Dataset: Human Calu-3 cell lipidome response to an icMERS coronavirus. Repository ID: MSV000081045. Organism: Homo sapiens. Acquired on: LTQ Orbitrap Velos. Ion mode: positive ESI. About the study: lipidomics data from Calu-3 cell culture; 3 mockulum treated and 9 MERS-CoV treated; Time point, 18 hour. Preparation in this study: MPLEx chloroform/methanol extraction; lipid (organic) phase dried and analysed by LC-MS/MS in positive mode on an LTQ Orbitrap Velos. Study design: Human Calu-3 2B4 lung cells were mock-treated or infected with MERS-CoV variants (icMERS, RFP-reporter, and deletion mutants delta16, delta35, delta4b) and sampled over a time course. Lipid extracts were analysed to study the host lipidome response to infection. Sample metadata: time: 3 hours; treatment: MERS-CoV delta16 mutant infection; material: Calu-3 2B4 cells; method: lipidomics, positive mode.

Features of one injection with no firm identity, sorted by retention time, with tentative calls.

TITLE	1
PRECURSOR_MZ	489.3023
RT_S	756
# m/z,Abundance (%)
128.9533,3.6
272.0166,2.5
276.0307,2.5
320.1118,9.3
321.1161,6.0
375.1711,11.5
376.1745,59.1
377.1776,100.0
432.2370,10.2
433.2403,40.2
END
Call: Best ion formula, uncertain: C29H44O4P+. The selected precursor is its M+2 isotope peak.

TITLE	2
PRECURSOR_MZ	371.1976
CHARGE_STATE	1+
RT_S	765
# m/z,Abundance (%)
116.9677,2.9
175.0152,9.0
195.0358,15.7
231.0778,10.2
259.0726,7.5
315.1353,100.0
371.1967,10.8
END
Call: Neutral losses: C4H8 to 315.1353. Formula candidates: C19H32O5P+ (79% of fragment height). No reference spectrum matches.

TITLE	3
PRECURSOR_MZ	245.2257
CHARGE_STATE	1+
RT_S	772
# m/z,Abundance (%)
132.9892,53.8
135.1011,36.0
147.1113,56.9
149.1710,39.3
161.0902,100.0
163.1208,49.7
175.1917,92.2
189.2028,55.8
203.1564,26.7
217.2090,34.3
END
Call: Composition C18H29+; not identified further. A better scan would help confirm this. Much of the strong signal is not assigned to this ion.

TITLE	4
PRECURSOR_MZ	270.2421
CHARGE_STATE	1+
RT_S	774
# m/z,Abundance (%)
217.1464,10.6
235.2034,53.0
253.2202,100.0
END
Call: Composition C16H32NO2+; not identified further. Much of the strong signal is not assigned to this ion.

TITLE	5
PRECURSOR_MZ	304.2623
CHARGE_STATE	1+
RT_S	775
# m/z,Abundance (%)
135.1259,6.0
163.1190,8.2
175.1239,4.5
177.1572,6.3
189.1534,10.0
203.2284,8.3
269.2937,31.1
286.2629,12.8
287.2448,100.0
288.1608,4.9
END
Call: Best ion formula, uncertain: C20H34NO+. Much of the strong signal is not assigned to this ion.

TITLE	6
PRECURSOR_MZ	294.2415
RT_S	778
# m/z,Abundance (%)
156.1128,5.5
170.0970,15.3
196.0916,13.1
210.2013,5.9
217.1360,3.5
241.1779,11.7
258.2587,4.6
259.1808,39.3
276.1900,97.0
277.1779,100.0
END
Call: Composition C18H32NO2+; not identified further. A better scan would help confirm this. Much of the strong signal is not assigned to this ion.

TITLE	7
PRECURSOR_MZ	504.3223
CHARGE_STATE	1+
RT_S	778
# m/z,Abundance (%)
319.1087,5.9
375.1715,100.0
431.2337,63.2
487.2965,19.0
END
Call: Best ion formula, uncertain: C29H47NO4P+.
Peaks: 487.2965 = C29H44O4P+ (loss of NH3) | 431.2337 = C25H36O4P+ (loss of C4H11N) | 375.1715 = C21H28O4P+ | 319.1087 = C17H20O4P+
Candidates for C29H43O4P [M+NH4]+, with the chance of each: 0.47 CC(C)(C)c1cc2c(c(C(C)(C)C)c1)OP(=O)(O)Oc1c(cc(C(C)(C)C)cc1C(C)(C)C)C2 | 0.53 other

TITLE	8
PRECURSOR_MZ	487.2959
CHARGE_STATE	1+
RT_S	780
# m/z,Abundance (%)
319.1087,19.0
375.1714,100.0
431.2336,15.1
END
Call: [M+H]+ of C29H43O4P; best candidate, uncertain: CC(C)(C)c1cc2c(c(C(C)(C)C)c1)OP(=O)(O)Oc1c(cc(C(C)(C)C)cc1C(C)(C)C)C2. Class: Organic phosphoric acids and derivatives.
Peaks: 431.2336 = C25H36O4P+ (loss of C4H8) | 375.1714 = C21H28O4P+ | 319.1087 = C17H20O4P+
Candidates for C29H43O4P [M+H]+, with the chance of each: 0.54 CC(C)(C)c1cc2c(c(C(C)(C)C)c1)OP(=O)(O)Oc1c(cc(C(C)(C)C)cc1C(C)(C)C)C2 | 0.04 CC(C)(C)c1ccc2c(C(C)(C)C)c1Cc1c(C(C)(C)C)ccc(c1C(C)(C)C)OP(=O)(O)O2 | 0.04 COP1(=O)Oc2c(cc(C(C)(C)C)cc2C(C)(C)C)-c2cc(C(C)(C)C)cc(C(C)(C)C)c2O1 | 0.04 CC(C)(C)c1cc2c(c(C(C)(C)C)c1)Cc1c(cc(C(C)(C)C)cc1C(C)(C)C)OP(=O)(O)O2 | 0.34 other

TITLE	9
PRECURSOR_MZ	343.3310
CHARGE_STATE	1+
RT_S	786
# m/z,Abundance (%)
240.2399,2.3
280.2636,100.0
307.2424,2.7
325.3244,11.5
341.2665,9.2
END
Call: Best ion formula, uncertain: C20H43N2O2+.
Peaks: 280.2636 = C18H34NO+ (loss of C2H9NO)

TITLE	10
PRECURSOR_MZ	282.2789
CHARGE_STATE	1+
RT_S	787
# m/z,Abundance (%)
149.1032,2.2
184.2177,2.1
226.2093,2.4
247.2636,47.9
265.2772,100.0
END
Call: A weak lead: FA 18:1 amide, C18H35NO, [M+H]+. A better scan would help confirm this.

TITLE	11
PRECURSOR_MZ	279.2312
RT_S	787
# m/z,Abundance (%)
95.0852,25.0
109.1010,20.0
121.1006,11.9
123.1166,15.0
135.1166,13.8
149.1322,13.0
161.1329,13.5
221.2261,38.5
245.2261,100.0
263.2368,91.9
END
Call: Composition C18H31O2+; not identified further.
Peaks: 221.2261 = C16H29+ (loss of C2H2O2) | 161.1329 = C12H17+ | 149.1322 = C11H17+ | 135.1166 = C10H15+ | 123.1166 = C9H15+ | 121.1006 = C9H13+ | 109.1010 = C8H13+ | 95.0852 = C7H11+

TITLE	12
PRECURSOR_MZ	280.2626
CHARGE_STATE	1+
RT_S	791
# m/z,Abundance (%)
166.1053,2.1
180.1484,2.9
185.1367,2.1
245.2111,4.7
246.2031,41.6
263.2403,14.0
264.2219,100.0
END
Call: Composition C18H34NO+; not identified further. A better scan would help confirm this. Much of the strong signal is not assigned to this ion.

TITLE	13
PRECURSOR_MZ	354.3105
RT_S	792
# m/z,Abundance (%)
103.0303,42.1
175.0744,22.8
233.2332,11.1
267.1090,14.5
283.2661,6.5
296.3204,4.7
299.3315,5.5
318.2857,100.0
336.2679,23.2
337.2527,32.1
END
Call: Likely siloxane background ion. A better scan would help confirm this.

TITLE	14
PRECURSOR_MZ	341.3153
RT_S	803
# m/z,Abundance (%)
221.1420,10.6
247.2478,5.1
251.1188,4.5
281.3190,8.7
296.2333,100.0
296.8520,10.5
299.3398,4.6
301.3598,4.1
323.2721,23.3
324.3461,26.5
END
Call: Best ion formula, uncertain: C20H41N2O2+. A better scan would help confirm this.

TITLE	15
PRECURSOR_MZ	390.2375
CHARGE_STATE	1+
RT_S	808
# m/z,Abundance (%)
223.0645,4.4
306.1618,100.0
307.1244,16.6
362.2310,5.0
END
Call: Formula candidates: C21H32N3O4+ (62% of fragment height). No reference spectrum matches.
